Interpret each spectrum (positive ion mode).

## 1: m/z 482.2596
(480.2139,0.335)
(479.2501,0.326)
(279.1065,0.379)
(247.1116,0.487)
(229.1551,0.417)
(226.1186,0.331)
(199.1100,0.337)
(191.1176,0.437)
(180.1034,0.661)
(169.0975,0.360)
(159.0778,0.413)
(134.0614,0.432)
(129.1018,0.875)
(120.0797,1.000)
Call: No confident formula. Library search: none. RT 3.9 min.

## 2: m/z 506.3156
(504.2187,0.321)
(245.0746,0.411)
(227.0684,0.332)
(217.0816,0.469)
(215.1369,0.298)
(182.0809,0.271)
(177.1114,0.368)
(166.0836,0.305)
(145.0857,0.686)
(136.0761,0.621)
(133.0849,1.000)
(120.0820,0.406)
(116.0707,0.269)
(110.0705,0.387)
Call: Fragments with one fitting formula: 136.0761 C8H10NO+, 116.0707 C5H10NO2+, 110.0705 C5H8N3+. Possible markers: 136.0761 (tyrosine immonium), 110.0705 (histidine immonium). No confident formula. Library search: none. RT 3.4 min.

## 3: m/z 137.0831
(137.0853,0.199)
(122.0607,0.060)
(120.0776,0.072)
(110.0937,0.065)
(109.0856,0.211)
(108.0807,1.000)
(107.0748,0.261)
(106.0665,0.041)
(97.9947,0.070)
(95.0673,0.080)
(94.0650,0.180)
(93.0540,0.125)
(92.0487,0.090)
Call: Fragments with one fitting formula: 122.0607 C7H8NO+, 108.0807 C7H10N+, 94.0650 C6H8N+, 92.0487 C6H6N+. No confident formula. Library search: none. RT 3.7 min.

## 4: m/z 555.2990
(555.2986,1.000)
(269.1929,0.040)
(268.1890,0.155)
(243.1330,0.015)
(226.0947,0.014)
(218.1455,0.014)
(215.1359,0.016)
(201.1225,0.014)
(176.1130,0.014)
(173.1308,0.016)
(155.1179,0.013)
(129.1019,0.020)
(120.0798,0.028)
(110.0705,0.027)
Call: Fragments with one fitting formula: 110.0705 C5H8N3+. Possible markers: 110.0705 (histidine immonium). No confident formula. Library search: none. RT 3.6 min.

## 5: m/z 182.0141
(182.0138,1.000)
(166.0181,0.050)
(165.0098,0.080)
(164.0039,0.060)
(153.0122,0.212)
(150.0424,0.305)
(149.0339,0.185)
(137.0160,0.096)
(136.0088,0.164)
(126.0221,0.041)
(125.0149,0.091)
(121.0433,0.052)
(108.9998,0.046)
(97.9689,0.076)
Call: Neutral losses: H2O to 164.0039, CH2O2 to 136.0088. No confident formula. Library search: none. RT 3.1 min.

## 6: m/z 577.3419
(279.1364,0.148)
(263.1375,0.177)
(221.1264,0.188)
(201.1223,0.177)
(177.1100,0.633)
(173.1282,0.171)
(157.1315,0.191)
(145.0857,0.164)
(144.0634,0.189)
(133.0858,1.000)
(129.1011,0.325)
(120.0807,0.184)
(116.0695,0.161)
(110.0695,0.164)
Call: Fragments with one fitting formula: 120.0807 C8H10N+, 116.0695 C5H10NO2+. Possible markers: 120.0807 (phenylalanine immonium). No confident formula. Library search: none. RT 3.8 min.

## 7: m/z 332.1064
(332.1046,0.168) (C16H18N3O3S+ (precursor))
(299.1256,0.176) (C16H17N3O3+•)
(198.0577,1.000) (C9H12NO2S+ (C7H6N2O lost))
(168.0467,0.172) (C8H10NOS+ (C8H8N2O2 lost))
(165.0645,0.247)
(152.0710,0.274) (C8H10NO2+ (C8H8N2OS lost))
(139.0753,0.165) (C8H11O2+ (C8H7N3OS lost))
(138.0931,0.244)
(136.0741,0.335)
(135.0543,0.548) (C7H7N2O+ (C9H11NO2S lost))
(129.1009,0.140)
(123.0678,0.195) (C7H9NO+•)
(122.0595,0.164) (C7H8NO+)
(107.0495,0.401) (C7H7O+)
Call: Likely formula C16H17N3O3S ([M+H]+, ion C16H18N3O3S+). Class: Benzimidazoles. A better scan would help confirm this. Estimated probability 0.91. RT 3.0 min.

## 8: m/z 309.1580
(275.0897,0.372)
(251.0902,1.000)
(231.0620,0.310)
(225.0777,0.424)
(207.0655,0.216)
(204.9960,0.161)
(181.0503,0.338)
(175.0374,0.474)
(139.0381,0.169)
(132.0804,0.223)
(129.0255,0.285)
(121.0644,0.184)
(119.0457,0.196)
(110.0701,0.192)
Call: Fragments with one fitting formula: 132.0804 C9H10N+. No confident formula. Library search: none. RT 3.0 min.

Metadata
Organisms in the study include: Homo sapiens, Rattus norvegicus
Mass spectrometer: maXis
Preparation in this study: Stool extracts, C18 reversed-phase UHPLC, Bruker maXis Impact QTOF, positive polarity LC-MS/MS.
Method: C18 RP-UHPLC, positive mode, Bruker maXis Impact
Material: stool
Study: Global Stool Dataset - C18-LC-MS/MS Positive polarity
Tags: Stool
MassIVE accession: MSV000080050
